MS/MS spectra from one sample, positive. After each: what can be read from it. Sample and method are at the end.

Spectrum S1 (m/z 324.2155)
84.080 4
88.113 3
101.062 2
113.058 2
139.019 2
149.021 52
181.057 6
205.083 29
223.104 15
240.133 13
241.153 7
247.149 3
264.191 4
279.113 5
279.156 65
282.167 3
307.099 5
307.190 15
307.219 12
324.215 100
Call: Best ion formula, uncertain: C18H30NO4+. A better scan would help confirm this. Eluted at 260 s.

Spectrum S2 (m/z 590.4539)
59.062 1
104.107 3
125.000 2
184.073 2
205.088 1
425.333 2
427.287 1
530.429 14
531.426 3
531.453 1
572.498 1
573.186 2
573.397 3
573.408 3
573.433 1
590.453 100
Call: Best ion formula, uncertain: C32H65NO6P+. Eluted at 237 s.
Annotated peaks: 590.453 C32H65NO6P+ (precursor); 531.453 C31H64O4P+ (loss of CHNO2); 530.429 C30H61NO4P+ (loss of C2H4O2); 184.073 C5H15NO4P+; 125.000 C2H6O4P+; 104.107 C5H14NO+

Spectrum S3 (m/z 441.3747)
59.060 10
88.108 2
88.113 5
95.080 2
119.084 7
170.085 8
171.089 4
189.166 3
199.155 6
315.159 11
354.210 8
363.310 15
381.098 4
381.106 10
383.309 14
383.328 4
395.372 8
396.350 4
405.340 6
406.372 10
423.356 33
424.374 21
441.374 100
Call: Best ion formula, uncertain: C30H49O2+. This spectrum alone may not be enough to confirm it. Eluted at 265 s.

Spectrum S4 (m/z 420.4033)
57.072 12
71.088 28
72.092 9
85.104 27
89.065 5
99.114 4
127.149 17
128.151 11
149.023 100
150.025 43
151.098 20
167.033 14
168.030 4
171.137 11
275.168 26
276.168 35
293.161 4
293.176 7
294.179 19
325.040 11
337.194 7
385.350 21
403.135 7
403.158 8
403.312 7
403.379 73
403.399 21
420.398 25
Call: Ion C24H54NO4+, likely [M+NH4]+ of C24H50O4; structure open. Eluted at 283 s.

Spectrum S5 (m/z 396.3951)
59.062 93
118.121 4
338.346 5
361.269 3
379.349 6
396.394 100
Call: Best ion formula, uncertain: C24H50N3O+. Another ion of the same compound would help confirm this. Eluted at 268 s.

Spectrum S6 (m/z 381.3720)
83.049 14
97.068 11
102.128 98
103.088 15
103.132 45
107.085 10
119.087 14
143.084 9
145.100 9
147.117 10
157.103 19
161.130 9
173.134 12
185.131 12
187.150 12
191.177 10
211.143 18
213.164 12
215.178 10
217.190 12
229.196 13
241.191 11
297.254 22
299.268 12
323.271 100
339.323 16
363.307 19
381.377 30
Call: Losses from the precursor: C3H6 to 339.323. Fragments with one fitting formula: 147.117 C11H15+, 145.100 C11H13+, 107.085 C8H11+, 102.128 C6H16N+, 83.049 C5H7O+. Eluted at 283 s.

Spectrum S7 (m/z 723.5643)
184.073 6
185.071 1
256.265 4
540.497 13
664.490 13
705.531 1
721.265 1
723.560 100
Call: Likely the lipid SM 33:0;O4 (C38H79N2O8P, [M+H]+). Eluted at 230 s.
Annotated peaks: 723.560 C38H80N2O8P+ (precursor); 664.490 C35H71NO8P+ (loss of C3H9N); 540.497 C33H66NO4+; 184.073 C5H15NO4P+

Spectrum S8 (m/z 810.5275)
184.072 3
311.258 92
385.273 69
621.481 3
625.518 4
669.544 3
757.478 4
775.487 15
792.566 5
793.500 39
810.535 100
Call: Losses from the precursor: NH3 to 793.500, H2O + NH3 to 775.487. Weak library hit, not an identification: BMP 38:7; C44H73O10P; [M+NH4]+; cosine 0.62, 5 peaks. Eluted at 274 s.

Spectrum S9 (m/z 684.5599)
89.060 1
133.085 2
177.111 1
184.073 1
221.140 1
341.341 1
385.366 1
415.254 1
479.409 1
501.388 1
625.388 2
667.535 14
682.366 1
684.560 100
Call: [M+NH4]+ of C36H74O10; a weak lead is CCCCCCCCCCCCCCCCCCOCCOCCOCCOCCOCCOCCOCCOCCOCCO or something close to it. Eluted at 251 s.
Annotated peaks: 684.560 C36H78NO10+ (precursor); 667.535 C36H75O10+ (loss of NH3); 415.254 C18H39O10+; 341.341 C22H45O2+
Structure candidates for C36H74O10 [M+NH4]+, most likely first: CCCCCCCCCCCCCCCCCCOCCOCCOCCOCCOCCOCCOCCOCCOCCO (53%); not listed (47%)

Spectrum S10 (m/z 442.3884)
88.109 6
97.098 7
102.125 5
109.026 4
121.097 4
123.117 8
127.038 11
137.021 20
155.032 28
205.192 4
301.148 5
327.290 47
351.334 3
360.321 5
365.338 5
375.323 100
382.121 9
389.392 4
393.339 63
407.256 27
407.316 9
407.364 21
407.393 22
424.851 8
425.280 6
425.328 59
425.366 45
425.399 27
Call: Best ion formula, uncertain: C26H52NO4+. Eluted at 237 s.

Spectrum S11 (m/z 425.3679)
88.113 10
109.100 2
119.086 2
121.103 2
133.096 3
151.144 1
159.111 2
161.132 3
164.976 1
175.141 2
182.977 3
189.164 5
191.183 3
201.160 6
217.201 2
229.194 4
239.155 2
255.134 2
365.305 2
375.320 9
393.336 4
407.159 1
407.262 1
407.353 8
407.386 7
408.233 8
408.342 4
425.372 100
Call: Losses from the precursor: NH3 to 408.342. Fragments with one fitting formula: 161.132 C12H17+, 133.096 C5H13N2O2+. Eluted at 237 s.

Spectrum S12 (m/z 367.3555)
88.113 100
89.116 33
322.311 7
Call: Best ion formula, uncertain: C24H47O2+. Eluted at 257 s.

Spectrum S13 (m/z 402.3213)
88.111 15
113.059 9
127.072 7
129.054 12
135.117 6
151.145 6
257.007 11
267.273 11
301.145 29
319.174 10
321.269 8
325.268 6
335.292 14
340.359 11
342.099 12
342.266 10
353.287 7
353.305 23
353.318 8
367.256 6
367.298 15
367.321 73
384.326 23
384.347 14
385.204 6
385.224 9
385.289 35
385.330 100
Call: Fragments with one fitting formula: 135.117 C10H15+, 88.111 C5H14N+. Eluted at 235 s.

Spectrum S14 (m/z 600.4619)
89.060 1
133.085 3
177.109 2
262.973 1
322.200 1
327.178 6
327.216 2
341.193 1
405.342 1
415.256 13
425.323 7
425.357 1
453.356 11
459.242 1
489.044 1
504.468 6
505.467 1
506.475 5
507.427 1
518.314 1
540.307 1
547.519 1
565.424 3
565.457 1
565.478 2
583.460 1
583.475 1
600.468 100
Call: Losses from the precursor: H2O + NH3 to 565.424. Fragments with one fitting formula: 89.060 C4H9O2+. Eluted at 263 s.

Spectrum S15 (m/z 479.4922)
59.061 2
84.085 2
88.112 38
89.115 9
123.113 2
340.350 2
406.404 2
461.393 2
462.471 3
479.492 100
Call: Fragments with one fitting formula: 88.112 C5H14N+. Candidate ion formulas, none certain: C31H63N2O+ (37% of fragment height). Eluted at 280 s.

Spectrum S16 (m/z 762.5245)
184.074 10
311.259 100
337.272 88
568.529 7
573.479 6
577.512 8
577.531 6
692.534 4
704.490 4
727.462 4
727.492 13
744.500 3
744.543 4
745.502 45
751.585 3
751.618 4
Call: Best ion formula, uncertain: C40H77NO10P+. Eluted at 278 s.
Annotated peaks: 745.502 C40H74O10P+ (loss of NH3); 727.492 C40H72O9P+ (loss of H2O + NH3); 577.531 C34H74O4P+; 568.529 C35H70NO4+; 337.272 C21H37O3+; 311.259 C19H35O3+; 184.074 C5H15NO4P+

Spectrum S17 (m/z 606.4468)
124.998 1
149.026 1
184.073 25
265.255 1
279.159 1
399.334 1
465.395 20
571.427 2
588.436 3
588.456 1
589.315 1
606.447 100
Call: Ion C32H65NO7P+, likely [M+H]+ of C32H64NO7P; structure open. A better scan would help confirm this. Eluted at 240 s.
Annotated peaks: 606.447 C32H65NO7P+ (precursor); 588.436 C32H63NO6P+ (loss of H2O); 465.395 C29H53O4+; 279.159 C16H23O4+; 184.073 C5H15NO4P+

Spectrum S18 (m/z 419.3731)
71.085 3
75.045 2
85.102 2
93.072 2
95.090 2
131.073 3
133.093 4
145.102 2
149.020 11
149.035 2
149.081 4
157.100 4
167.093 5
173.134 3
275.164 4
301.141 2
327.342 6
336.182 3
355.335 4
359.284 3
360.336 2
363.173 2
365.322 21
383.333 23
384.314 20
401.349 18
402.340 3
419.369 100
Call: Fragments with one fitting formula: 75.045 C3H7O2+, 71.085 C5H11+. Eluted at 235 s.

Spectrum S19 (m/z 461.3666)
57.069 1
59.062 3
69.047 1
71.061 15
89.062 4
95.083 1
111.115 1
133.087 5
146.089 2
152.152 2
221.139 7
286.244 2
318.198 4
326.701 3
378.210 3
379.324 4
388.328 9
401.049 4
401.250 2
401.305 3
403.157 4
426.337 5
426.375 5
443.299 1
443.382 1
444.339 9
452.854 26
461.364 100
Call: Losses from the precursor: NH3 to 444.339. Fragments with one fitting formula: 57.069 C4H9+. Eluted at 232 s.

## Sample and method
Sample origin: Mus musculus
Study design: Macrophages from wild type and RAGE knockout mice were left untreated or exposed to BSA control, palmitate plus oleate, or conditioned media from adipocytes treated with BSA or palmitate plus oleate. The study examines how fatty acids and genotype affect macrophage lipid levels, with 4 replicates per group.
Treatment: BSA (control)
Method: QTOF positive mode
Material: macrophages
Genotype: RAGE knockout
Dataset: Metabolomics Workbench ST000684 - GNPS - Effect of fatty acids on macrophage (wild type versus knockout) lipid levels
Keywords: Metabolomics Workbench, ST000684, MS analysis
Repository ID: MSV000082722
